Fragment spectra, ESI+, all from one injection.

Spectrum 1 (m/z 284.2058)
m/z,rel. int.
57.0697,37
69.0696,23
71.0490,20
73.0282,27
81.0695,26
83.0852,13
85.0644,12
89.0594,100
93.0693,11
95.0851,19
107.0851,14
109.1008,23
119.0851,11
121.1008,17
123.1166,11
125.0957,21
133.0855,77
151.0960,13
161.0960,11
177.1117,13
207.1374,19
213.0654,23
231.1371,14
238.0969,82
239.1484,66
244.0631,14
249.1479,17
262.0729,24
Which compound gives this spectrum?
Ion formula probably C12H30NO6+. The call may need more than this one scan. Confidence 0.68. Elutes at 30.3 min.
Assigned peaks: 239.1484 C10H23O6+ (C2H7N lost) | 151.0960 C6H15O4+ | 133.0855 C6H13O3+ | 125.0957 C8H13O+ | 123.1166 C9H15+ | 121.1008 C9H13+ | 119.0851 C9H11+ | 109.1008 C8H13+ | 107.0851 C8H11+ | 95.0851 C7H11+ | 93.0693 C7H9+ | 89.0594 C4H9O2+ | 85.0644 C5H9O+ | 83.0852 C6H11+ | 81.0695 C6H9+ | 73.0282 C3H5O2+ | 71.0490 C4H7O+ | 69.0696 C5H9+ | 57.0697 C4H9+

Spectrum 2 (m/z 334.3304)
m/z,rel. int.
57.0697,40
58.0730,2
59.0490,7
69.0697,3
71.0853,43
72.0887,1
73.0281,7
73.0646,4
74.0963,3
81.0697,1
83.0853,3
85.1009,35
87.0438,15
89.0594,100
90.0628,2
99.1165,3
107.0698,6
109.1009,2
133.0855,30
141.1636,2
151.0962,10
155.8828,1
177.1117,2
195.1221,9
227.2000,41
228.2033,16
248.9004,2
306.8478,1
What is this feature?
Ion C19H44NO3+, likely [M+NH4]+ of C19H40O3; structure open. Confidence 0.80. Elutes at 30.3 min.
Assigned peaks: 107.0698 C4H11O3+ | 87.0438 C4H7O2+ | 85.1009 C6H13+ | 73.0646 C4H9O+ | 73.0281 C3H5O2+ | 71.0853 C5H11+ | 59.0490 C3H7O+ | 57.0697 C4H9+
Possible structures for C19H40O3 [M+NH4]+ (probability): 2-(2-pentadecoxyethoxy)ethanol, CCCCCCCCCCCCCCCOCCOCCO (0.46) | none of these (0.54)

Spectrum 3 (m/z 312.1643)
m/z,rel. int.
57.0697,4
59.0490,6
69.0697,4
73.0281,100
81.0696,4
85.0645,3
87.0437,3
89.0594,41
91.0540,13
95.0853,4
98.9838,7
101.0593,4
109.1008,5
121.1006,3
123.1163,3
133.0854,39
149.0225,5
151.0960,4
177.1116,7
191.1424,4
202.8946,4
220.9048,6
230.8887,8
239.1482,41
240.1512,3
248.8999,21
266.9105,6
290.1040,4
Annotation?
Ion C12H26NO8+, likely [M+NH4]+ of C12H22O8; structure open. Confidence 0.77. Elutes at 30.3 min.
Assigned peaks: 239.1482 C10H23O6+ (C2H3NO2 lost) | 177.1116 C8H17O4+ | 149.0225 C8H5O3+ | 133.0854 C6H13O3+ | 109.1008 C8H13+ | 101.0593 C5H9O2+ | 95.0853 C7H11+ | 91.0540 C7H7+ | 89.0594 C4H9O2+ | 81.0696 C6H9+ | 73.0281 C3H5O2+ | 69.0697 C5H9+ | 59.0490 C3H7O+
Possible structures for C12H22O8 [M+NH4]+ (probability): O=COCCOCCOCCOCCOCCOC=O (in silico) (0.14) | O=C(O)CCOCCOCCOCCOCCC(=O)O (0.07) | none of these (0.79)

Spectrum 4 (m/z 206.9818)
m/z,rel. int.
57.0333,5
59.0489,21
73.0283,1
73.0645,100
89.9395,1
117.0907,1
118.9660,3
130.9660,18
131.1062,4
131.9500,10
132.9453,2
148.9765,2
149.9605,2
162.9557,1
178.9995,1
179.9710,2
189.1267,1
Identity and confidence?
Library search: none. No formula scored well. Elutes at 30.3 min.

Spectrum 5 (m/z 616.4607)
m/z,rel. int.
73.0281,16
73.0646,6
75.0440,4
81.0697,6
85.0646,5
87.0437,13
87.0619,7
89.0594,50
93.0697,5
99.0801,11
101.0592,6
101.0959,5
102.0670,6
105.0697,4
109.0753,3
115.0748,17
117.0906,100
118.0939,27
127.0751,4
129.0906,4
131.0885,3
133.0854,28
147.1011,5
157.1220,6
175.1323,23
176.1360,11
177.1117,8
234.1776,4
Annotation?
Ion C30H66NO11+, likely [M+NH4]+ of C30H62O11; structure open. Confidence 0.84. Elutes at 30.3 min.
Assigned peaks: 177.1117 C8H17O4+ | 175.1323 C9H19O3+ | 157.1220 C9H17O2+ | 147.1011 C7H15O3+ | 133.0854 C6H13O3+ | 129.0906 C7H13O2+ | 117.0906 C6H13O2+ | 115.0748 C6H11O2+ | 101.0959 C6H13O+ | 101.0592 C5H9O2+ | 99.0801 C6H11O+ | 93.0697 C7H9+ | 89.0594 C4H9O2+ | 87.0437 C4H7O2+ | 85.0646 C5H9O+ | 81.0697 C6H9+ | 73.0646 C4H9O+ | 73.0281 C3H5O2+

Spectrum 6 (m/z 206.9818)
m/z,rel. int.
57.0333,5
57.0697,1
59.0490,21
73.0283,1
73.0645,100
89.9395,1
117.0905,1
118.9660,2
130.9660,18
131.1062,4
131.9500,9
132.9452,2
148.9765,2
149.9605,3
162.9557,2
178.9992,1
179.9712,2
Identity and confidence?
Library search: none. No formula scored well. Elutes at 30.3 min.

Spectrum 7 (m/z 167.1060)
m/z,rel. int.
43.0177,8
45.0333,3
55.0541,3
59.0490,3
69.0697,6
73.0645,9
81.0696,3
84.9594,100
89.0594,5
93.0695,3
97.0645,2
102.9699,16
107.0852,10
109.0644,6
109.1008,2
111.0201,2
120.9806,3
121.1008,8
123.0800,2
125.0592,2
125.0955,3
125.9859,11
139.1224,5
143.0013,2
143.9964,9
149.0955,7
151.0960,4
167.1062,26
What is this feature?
Ion formula probably C10H15O2+. Some main peaks are unassigned, so the spectrum may be mixed. Elutes at 30.3 min.

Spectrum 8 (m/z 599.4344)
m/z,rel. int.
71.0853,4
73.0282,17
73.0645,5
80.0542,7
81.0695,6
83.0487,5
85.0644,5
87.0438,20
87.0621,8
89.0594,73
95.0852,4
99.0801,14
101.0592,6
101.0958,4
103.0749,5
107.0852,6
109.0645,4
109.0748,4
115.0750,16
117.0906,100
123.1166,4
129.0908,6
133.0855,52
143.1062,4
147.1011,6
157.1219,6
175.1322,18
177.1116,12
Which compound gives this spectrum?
[M+H]+ of C30H62O11; a weak lead is PPG (10), CC(O)COC(C)COC(C)COC(C)COC(C)COC(C)COC(C)COC(C)COC(C)COC(C)CO or something close to it. Confidence 0.55. Elutes at 30.3 min.
Assigned peaks: 177.1116 C8H17O4+ | 175.1322 C9H19O3+ | 157.1219 C9H17O2+ | 147.1011 C7H15O3+ | 143.1062 C8H15O2+ | 133.0855 C6H13O3+ | 129.0908 C7H13O2+ | 123.1166 C9H15+ | 117.0906 C6H13O2+ | 115.0750 C6H11O2+ | 109.0645 C7H9O+ | 107.0852 C8H11+ | 103.0749 C5H11O2+ | 101.0592 C5H9O2+ | 99.0801 C6H11O+ | 95.0852 C7H11+ | 89.0594 C4H9O2+ | 87.0438 C4H7O2+ | 85.0644 C5H9O+ | 83.0487 C5H7O+ | 81.0695 C6H9+ | 73.0645 C4H9O+ | 73.0282 C3H5O2+
Possible structures for C30H62O11 [M+H]+ (probability): PPG (10), CC(O)COC(C)COC(C)COC(C)COC(C)COC(C)COC(C)COC(C)COC(C)COC(C)CO (0.16) | none of these (0.84)

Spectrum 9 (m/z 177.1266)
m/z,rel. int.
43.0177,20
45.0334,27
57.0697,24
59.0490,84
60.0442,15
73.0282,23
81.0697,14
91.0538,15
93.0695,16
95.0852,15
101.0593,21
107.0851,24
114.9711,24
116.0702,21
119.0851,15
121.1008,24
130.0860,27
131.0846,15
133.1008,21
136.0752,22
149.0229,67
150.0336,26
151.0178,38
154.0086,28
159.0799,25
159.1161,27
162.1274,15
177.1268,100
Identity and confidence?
Ion C12H17O+, likely [M+H]+ of C12H16O; structure open. Elutes at 30.3 min.

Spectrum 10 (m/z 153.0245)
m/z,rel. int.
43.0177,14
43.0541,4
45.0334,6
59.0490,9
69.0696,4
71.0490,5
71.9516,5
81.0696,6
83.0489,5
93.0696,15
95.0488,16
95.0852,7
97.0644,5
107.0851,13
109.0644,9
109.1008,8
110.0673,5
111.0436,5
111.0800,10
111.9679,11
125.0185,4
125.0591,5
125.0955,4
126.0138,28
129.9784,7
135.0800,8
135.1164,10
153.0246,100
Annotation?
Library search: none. No formula scored well. Neutral losses: HCN to 126.0138. Elutes at 30.3 min.

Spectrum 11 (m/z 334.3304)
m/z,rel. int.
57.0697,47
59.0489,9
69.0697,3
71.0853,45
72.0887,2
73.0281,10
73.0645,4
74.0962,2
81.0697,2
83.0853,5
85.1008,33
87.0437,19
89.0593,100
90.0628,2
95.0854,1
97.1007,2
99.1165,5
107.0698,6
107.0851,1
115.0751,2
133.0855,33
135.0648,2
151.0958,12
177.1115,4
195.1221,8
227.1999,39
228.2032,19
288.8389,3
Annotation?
Ion C19H44NO3+, likely [M+NH4]+ of C19H40O3; structure open. Confidence 0.80. Elutes at 30.3 min.
Assigned peaks: 107.0698 C4H11O3+ | 99.1165 C7H15+ | 87.0437 C4H7O2+ | 85.1008 C6H13+ | 83.0853 C6H11+ | 73.0281 C3H5O2+ | 71.0853 C5H11+ | 59.0489 C3H7O+ | 57.0697 C4H9+
Possible structures for C19H40O3 [M+NH4]+ (probability): 2-(2-pentadecoxyethoxy)ethanol, CCCCCCCCCCCCCCCOCCOCCO (0.46) | none of these (0.54)

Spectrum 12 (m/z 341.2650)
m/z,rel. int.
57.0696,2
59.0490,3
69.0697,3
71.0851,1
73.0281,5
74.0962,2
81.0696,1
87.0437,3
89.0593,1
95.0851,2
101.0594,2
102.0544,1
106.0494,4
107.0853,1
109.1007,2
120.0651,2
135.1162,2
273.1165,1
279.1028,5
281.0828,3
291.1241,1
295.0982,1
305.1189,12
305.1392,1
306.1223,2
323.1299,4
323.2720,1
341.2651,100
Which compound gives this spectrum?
Ion formula probably C18H38NaO4+. Elutes at 30.3 min.

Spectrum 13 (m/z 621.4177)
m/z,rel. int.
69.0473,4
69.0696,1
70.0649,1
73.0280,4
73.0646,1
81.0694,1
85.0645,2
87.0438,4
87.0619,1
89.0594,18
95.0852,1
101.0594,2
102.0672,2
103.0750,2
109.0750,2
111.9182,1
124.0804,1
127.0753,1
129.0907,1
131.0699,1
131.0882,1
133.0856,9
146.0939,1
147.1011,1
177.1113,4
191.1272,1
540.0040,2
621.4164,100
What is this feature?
Ion C30H62NaO11+, likely [M+Na]+ of C30H62O11; structure open. Another ion of the same compound would help confirm this. Confidence 0.81. Elutes at 30.3 min.
Assigned peaks: 621.4164 precursor | 191.1272 C9H19O4+ | 177.1113 C8H17O4+ | 147.1011 C7H15O3+ | 133.0856 C6H13O3+ | 131.0699 C6H11O3+ | 129.0907 C7H13O2+ | 127.0753 C7H11O2+ | 103.0750 C5H11O2+ | 101.0594 C5H9O2+ | 95.0852 C7H11+ | 89.0594 C4H9O2+ | 87.0438 C4H7O2+ | 85.0645 C5H9O+ | 81.0694 C6H9+ | 73.0646 C4H9O+ | 73.0280 C3H5O2+ | 69.0696 C5H9+

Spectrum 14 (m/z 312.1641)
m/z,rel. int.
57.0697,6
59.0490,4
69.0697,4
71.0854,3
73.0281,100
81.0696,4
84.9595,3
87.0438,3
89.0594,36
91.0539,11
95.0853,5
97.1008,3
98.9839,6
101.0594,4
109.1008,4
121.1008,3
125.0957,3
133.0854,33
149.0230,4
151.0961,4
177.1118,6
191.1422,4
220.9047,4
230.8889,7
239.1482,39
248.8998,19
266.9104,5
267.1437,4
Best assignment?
Ion C12H26NO8+, likely [M+NH4]+ of C12H22O8; structure open. Confidence 0.78. Elutes at 30.3 min.
Assigned peaks: 239.1482 C10H23O6+ (C2H3NO2 lost) | 177.1118 C8H17O4+ | 149.0230 C8H5O3+ | 133.0854 C6H13O3+ | 95.0853 C7H11+ | 91.0539 C7H7+ | 89.0594 C4H9O2+ | 81.0696 C6H9+ | 73.0281 C3H5O2+ | 59.0490 C3H7O+ | 57.0697 C4H9+
Possible structures for C12H22O8 [M+NH4]+ (probability): O=COCCOCCOCCOCCOCCOC=O (in silico) (0.14) | O=C(O)CCOCCOCCOCCOCCC(=O)O (0.07) | none of these (0.79)

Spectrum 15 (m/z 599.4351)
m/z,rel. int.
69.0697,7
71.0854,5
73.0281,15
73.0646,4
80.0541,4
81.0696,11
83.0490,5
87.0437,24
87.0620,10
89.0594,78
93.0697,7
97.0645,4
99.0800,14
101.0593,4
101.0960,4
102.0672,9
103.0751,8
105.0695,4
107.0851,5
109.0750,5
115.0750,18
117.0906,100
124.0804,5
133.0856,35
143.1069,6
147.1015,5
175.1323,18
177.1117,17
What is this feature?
Ion formula probably C30H63O11+. Confidence 0.70. Elutes at 30.3 min.
Assigned peaks: 177.1117 C8H17O4+ | 175.1323 C9H19O3+ | 147.1015 C7H15O3+ | 143.1069 C8H15O2+ | 133.0856 C6H13O3+ | 117.0906 C6H13O2+ | 115.0750 C6H11O2+ | 107.0851 C8H11+ | 103.0751 C5H11O2+ | 101.0593 C5H9O2+ | 99.0800 C6H11O+ | 97.0645 C6H9O+ | 93.0697 C7H9+ | 89.0594 C4H9O2+ | 87.0437 C4H7O2+ | 83.0490 C5H7O+ | 81.0696 C6H9+ | 73.0646 C4H9O+ | 73.0281 C3H5O2+ | 71.0854 C5H11+ | 69.0697 C5H9+

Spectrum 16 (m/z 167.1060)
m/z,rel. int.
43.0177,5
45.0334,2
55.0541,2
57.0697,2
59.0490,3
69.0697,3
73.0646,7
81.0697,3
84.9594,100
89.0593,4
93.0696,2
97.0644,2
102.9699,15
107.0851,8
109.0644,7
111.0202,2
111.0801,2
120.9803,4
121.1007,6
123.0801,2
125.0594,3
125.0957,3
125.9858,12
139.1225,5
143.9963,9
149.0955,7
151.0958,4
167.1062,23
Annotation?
Ion formula probably C10H15O2+. Some main peaks are unassigned, so the spectrum may be mixed. Elutes at 30.3 min.

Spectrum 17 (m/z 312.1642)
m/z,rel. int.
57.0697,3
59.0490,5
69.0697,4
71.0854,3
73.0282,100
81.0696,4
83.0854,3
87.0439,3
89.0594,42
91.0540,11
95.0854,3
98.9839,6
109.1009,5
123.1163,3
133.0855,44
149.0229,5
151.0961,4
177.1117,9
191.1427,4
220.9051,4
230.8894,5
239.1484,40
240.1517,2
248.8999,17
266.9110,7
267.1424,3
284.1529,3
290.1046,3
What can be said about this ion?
Ion C12H26NO8+, likely [M+NH4]+ of C12H22O8; structure open. Confidence 0.78. Elutes at 30.3 min.
Assigned peaks: 239.1484 C10H23O6+ (C2H3NO2 lost) | 177.1117 C8H17O4+ | 151.0961 C6H15O4+ | 149.0229 C8H5O3+ | 133.0855 C6H13O3+ | 109.1009 C8H13+ | 91.0540 C7H7+ | 89.0594 C4H9O2+ | 73.0282 C3H5O2+ | 69.0697 C5H9+ | 59.0490 C3H7O+
Possible structures for C12H22O8 [M+NH4]+ (probability): O=COCCOCCOCCOCCOCCOC=O (in silico) (0.14) | O=C(O)CCOCCOCCOCCOCCC(=O)O (0.07) | none of these (0.79)

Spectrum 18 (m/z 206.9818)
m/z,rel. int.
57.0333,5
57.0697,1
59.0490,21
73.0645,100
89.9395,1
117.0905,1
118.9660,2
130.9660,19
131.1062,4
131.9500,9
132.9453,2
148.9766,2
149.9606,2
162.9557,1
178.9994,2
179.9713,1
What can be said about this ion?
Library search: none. No formula scored well. Elutes at 30.3 min.

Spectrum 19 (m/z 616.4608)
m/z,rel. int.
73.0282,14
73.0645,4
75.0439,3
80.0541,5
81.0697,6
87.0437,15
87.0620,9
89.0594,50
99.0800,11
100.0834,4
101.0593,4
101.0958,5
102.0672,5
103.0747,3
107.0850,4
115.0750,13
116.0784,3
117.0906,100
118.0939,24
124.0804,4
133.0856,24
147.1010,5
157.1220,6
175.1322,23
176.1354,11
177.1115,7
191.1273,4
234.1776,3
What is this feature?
Ion C30H66NO11+, likely [M+NH4]+ of C30H62O11; structure open. Confidence 0.84. Elutes at 30.3 min.
Assigned peaks: 191.1273 C9H19O4+ | 177.1115 C8H17O4+ | 175.1322 C9H19O3+ | 157.1220 C9H17O2+ | 147.1010 C7H15O3+ | 133.0856 C6H13O3+ | 117.0906 C6H13O2+ | 115.0750 C6H11O2+ | 101.0958 C6H13O+ | 99.0800 C6H11O+ | 89.0594 C4H9O2+ | 87.0437 C4H7O2+ | 81.0697 C6H9+ | 73.0282 C3H5O2+

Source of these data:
Species: Archangium primigenium
Instrument: Orbitrap Fusion
Method: Orbitrap Fusion
Dataset: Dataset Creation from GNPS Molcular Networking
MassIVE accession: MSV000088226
